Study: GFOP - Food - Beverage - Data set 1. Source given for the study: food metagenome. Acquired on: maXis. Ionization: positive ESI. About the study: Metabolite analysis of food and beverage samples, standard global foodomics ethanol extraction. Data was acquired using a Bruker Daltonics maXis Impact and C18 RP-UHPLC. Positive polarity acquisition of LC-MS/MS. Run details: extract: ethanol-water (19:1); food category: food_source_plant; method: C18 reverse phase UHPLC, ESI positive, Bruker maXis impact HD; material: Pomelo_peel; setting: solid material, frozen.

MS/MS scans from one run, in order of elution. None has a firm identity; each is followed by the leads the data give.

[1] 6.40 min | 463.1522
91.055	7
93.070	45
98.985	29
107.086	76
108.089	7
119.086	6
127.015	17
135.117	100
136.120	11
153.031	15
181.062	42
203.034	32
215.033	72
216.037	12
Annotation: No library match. Formula: undetermined. Small ions: 135.117 C10H15+, 119.086 C9H11+, 107.086 C8H11+, 93.070 C7H9+.

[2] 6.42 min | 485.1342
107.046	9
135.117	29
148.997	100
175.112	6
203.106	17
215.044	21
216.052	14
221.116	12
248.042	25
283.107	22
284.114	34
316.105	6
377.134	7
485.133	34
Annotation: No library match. Ranked ion formulas (unconfirmed): C22H26N2NaO7S+, score 0.10. Small ions: 135.117 C10H15+.

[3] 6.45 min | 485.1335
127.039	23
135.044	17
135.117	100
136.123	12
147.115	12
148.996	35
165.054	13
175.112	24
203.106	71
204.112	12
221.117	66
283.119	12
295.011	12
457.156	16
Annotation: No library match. Formula: undetermined. Small ions: 135.117 C10H15+, 127.039 C6H7O3+.

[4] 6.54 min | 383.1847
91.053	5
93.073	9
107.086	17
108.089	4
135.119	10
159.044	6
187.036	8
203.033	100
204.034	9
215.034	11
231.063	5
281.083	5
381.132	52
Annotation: Likely formula C23H26O5 ([M+H]+, ion C23H27O5+).
Peaks: 91.053 C7H7+; 107.086 C8H11+; 159.044 C10H7O2+; 203.033 C11H7O4+; 215.034 C12H7O4+
Candidates, with the chance of each: CCOC(C=C(C)C)CC(C)=CCOc1c2ccoc2cc2oc(=O)ccc12 as [M+H]+, p=0.16; CCOC(C)(C)C(O)CCC(C)=CCOc1c2ccoc2cc2oc(=O)ccc12 as [M+H-H2O]+, p=0.08; CCOC(C)(C)C=CCC(C)=CCOc1c2ccoc2cc2oc(=O)ccc12 as [M+H]+ (in silico), p=0.07; not listed, p=0.69

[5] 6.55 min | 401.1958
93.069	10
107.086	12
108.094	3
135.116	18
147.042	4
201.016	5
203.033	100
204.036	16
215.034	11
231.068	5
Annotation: Best ion formula, uncertain: C23H29O6+. This ion alone may not settle the call.
Peaks: 93.069 C7H9+; 107.086 C8H11+; 135.116 C10H15+; 203.033 C11H7O4+; 215.034 C12H7O4+

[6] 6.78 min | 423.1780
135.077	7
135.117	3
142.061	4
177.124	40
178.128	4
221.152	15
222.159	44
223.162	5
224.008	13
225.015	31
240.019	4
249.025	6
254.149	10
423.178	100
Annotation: Likely formula C23H28O6 ([M+Na]+, ion C23H28NaO6+).
Peaks: 135.077 C7H12NaO+; 135.117 C10H15+; 177.124 C10H18NaO+; 221.152 C12H22NaO2+; 225.015 C11H6NaO4+; 423.178 C23H28NaO6+ precursor
Candidates for C23H28O6 [M+Na]+, with the chance of each: CCOC(C)(C)C(O)CCC(C)=CCOc1c2ccoc2cc2oc(=O)ccc12, p=0.30; CCOC(CCC(C)=CCOc1c2occc2cc2ccc(=O)oc12)C(C)(C)O, p=0.09; CCOC(CCC(C)=CCOc1c2ccoc2cc2oc(=O)ccc12)C(C)(C)O (in silico), p=0.06; not listed, p=0.55

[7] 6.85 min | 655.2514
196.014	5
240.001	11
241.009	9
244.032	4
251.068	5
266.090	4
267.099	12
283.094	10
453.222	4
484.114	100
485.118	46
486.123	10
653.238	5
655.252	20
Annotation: Likely formula C36H40O10 ([M+Na]+, ion C36H40NaO10+).
Peaks: 251.068 C14H12NaO3+; 267.099 C15H16NaO3+; 283.094 C15H16NaO4+; 484.114 C26H21NaO8+•; 655.252 C36H40NaO10+ precursor
Candidates for C36H40O10 [M+Na]+, with the chance of each: COc1ccc2ccc(=O)oc2c1CC1OC2(C=Cc3c(cc4occc4c3OCC=C(C)CCC(O)C(C)(C)O)O2)OC1(C)C (in silico), p=0.15; not listed, p=0.85

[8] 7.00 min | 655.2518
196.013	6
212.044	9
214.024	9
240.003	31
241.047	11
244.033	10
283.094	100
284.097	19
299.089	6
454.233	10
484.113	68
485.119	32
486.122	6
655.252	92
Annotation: Likely formula C36H40O10 ([M+Na]+, ion C36H40NaO10+).
Peaks: 241.047 C12H10NaO4+; 244.033 C11H9NaO5+•; 283.094 C15H16NaO4+; 299.089 C15H16NaO5+; 484.113 C26H21NaO8+•; 655.252 C36H40NaO10+ precursor
Candidates for C36H40O10 [M+Na]+, with the chance of each: COc1ccc2ccc(=O)oc2c1CC1OC2(C=Cc3c(cc4occc4c3OCC=C(C)CCC(O)C(C)(C)O)O2)OC1(C)C (in silico), p=0.15; not listed, p=0.85
